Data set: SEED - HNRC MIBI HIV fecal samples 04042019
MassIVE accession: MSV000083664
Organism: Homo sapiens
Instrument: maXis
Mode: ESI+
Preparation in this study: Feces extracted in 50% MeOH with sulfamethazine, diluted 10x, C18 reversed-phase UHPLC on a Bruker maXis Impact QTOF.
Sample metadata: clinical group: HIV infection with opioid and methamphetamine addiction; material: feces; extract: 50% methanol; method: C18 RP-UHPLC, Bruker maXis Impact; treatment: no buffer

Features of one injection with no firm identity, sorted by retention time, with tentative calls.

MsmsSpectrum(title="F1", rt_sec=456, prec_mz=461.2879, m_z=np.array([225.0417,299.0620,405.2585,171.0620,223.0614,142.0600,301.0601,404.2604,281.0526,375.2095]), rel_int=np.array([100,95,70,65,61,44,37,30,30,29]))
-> Low-mass fragments fit 142.0600 C5H8N3O2+. Formula: undetermined. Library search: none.

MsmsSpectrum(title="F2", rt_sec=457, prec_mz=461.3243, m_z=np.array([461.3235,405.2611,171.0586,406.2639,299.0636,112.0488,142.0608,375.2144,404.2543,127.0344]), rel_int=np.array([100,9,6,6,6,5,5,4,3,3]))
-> Composition C26H46NaO5+; not identified further. A better scan would help confirm this.

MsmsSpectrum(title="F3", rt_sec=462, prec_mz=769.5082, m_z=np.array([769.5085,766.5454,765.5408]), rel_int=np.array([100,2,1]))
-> Tentative composition C40H74NaO12+. This ion alone may not settle the call.

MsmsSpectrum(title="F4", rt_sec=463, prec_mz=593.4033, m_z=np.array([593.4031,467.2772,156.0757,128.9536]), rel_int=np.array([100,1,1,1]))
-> Tentative composition C32H58NaO8+. A better scan would help confirm this.

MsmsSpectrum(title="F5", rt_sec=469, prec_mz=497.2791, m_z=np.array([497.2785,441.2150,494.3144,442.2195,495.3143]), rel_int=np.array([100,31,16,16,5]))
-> Composition C28H43NaO4P+; not identified further. This ion alone may not settle the call.

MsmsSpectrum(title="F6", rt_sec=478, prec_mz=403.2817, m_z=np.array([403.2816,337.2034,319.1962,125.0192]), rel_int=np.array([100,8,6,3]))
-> Tentative composition C23H40NaO4+. A better scan would help confirm this.

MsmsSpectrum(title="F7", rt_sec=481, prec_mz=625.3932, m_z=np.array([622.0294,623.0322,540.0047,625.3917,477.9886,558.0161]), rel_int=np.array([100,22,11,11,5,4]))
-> Tentative composition C34H57O10+. The call may need more than this one scan. Much of the strong signal is not assigned to this ion.

MsmsSpectrum(title="F8", rt_sec=485, prec_mz=602.3719, m_z=np.array([602.3704,325.2077,319.1889,485.3536,337.2069,486.3685,133.0864]), rel_int=np.array([100,5,5,5,4,3,3]), assignment=["C27H56NO13+ (precursor)","","C19H27O4+","","","","C6H13O3+"])
-> Tentative composition C27H56NO13+. A better scan would help confirm this.
